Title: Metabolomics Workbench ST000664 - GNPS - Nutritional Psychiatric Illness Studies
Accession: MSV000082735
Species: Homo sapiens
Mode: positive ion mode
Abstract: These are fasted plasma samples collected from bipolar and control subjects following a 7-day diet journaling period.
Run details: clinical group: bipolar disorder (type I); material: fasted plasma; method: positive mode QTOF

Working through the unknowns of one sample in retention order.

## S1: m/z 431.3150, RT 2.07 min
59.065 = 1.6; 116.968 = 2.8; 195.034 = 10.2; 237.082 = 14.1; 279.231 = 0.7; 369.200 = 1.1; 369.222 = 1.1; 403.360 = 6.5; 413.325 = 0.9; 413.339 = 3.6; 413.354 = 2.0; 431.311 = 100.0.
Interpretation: Best ion formula, uncertain: C25H44NaO4+. Another ion of the same compound would help confirm this.

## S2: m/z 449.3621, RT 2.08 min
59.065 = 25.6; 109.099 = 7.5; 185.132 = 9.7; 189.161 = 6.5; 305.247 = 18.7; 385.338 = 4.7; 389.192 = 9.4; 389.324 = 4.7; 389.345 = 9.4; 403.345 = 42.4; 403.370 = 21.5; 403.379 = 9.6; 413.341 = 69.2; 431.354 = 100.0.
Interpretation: Losses from the precursor: H2O to 431.354, 2 H2O to 413.341.

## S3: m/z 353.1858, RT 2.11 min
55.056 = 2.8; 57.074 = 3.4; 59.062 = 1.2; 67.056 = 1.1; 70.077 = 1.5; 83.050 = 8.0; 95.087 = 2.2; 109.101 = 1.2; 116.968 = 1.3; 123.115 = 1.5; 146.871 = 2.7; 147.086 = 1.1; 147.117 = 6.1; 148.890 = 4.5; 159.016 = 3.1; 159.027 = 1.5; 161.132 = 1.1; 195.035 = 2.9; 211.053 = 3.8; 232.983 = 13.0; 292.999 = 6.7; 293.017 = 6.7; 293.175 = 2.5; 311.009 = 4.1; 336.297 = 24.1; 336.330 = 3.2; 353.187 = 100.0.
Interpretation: Fragments with one fitting formula: 147.117 C11H15+, 109.101 C8H13+, 83.050 C5H7O+.

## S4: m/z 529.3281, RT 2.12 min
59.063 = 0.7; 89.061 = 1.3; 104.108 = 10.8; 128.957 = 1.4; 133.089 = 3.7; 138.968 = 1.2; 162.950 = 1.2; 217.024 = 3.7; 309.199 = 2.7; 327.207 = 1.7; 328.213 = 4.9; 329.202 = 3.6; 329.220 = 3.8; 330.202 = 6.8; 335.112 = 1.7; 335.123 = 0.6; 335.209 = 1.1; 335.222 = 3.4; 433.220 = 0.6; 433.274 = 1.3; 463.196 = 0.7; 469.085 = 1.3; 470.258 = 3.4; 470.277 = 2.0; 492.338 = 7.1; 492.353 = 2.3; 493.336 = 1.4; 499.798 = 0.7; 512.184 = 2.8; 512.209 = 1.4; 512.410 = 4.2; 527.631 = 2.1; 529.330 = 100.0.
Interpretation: Losses from the precursor: C3H9N to 470.258. Fragments with one fitting formula: 104.108 C5H14NO+, 89.061 C4H9O2+. Possible markers: 104.108 (choline).

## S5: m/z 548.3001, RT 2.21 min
119.087 = 52.4 (C9H11+); 133.065 = 11.5 (C9H9O+); 263.128 = 17.7 (C15H19O4+); 307.118 = 6.2 (C16H19O6+); 397.202 = 16.5 (C24H29O5+); 411.180 = 9.4 (C24H27O6+); 531.272 = 100.0 (C33H39O6+ (NH3 lost)); 548.301 = 18.1 (C33H42NO6+ (precursor)).
Interpretation: C33H42NO6+; most likely C33H38O6 as [M+NH4]+. No structure assigned.

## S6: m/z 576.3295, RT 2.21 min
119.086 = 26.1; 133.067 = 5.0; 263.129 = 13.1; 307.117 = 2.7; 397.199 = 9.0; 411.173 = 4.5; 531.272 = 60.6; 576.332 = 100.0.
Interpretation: Losses from the precursor: C2H7N to 531.272. Fragments with one fitting formula: 119.086 C9H11+.

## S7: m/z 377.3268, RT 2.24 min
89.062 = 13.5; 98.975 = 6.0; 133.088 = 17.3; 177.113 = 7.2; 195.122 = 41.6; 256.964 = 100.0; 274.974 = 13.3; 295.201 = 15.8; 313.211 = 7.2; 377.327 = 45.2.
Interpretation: Best ion formula, uncertain: C21H45O5+. Some main peaks are unassigned, so the spectrum may be mixed.

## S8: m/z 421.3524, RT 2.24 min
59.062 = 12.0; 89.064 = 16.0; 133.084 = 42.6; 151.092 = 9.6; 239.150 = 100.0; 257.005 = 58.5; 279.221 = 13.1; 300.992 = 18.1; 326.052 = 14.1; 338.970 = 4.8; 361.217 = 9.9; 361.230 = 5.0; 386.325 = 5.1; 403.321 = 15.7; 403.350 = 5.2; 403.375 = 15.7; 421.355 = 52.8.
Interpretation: Best ion formula, uncertain: C23H49O6+. A better scan would help confirm this.

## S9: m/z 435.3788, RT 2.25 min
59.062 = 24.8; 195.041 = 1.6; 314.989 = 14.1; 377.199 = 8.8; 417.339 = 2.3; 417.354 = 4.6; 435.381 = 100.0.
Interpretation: The ion is C23H51N2O5+. Another ion of the same compound would help confirm this.

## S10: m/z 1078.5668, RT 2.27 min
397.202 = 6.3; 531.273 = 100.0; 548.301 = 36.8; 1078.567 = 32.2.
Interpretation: Best ion formula, uncertain: C66H80NO12+. Another ion of the same compound would help confirm this. Some main peaks are unassigned, so the spectrum may be mixed.

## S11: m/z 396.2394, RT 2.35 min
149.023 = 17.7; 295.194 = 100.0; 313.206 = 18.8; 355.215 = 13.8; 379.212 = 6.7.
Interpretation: No annotation.

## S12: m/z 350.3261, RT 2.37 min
89.061 = 28.2; 133.087 = 9.0; 151.097 = 100.0 (C6H15O4+); 333.300 = 29.8 (C19H41O4+ (NH3 lost)); 350.328 = 23.1 (C19H44NO4+ (precursor)).
Interpretation: Tentatively 2-[2-(2-tridecoxyethoxy)ethoxy]ethanol, CCCCCCCCCCCCCOCCOCCOCCO or a related isomer (C19H40O4, [M+NH4]+). Class: Organooxygen compounds.
Candidates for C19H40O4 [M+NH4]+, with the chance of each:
2-[2-(2-tridecoxyethoxy)ethoxy]ethanol, CCCCCCCCCCCCCOCCOCCOCCO: 0.51
something else: 0.49

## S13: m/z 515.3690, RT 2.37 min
247.164 = 18.9; 265.182 = 41.3 (C16H25O3+); 273.181 = 25.5 (C16H26NaO2+); 291.182 = 12.6; 321.243 = 5.1; 411.173 = 15.0; 453.189 = 7.1; 455.178 = 9.2; 471.217 = 3.1; 480.418 = 3.1; 515.375 = 100.0 (C30H52NaO5+ (precursor)).
Interpretation: Best ion formula, uncertain: C30H52NaO5+. A better scan would help confirm this.

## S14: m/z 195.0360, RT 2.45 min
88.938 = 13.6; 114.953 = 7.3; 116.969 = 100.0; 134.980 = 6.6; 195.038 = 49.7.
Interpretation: Likely inorganic or metal-containing ion.

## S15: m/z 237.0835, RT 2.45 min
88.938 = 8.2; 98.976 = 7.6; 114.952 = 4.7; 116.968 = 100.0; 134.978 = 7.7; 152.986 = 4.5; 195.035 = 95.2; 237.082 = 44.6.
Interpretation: Probably not a sample metabolite as such: calcium adduct ion, CaC8H21O3S+.

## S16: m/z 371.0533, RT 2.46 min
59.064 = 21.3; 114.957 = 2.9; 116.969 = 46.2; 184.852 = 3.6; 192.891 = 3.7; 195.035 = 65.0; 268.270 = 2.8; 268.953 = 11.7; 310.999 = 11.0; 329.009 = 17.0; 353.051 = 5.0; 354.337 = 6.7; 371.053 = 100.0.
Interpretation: Likely metal adduct ion.
